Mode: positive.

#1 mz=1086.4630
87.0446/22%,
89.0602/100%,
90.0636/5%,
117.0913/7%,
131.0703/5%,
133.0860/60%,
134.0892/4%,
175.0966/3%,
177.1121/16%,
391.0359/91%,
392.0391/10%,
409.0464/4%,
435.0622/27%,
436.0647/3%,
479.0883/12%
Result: By mass alone: 117.0913 C6H13O2+, 89.0602 C4H9O2+, 87.0446 C4H7O2+. Commonly read as 89.0602 (polyethylene glycol unit), though other structures fit. Formula: undetermined. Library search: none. Eluted at 5.0 min.

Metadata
Listed for the study as a whole: Homo sapiens, environmental samples
Mass spectrometer: Orbitrap (Q-Exactive)
Preparation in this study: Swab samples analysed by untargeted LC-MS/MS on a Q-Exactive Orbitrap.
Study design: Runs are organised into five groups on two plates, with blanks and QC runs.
Material: swab
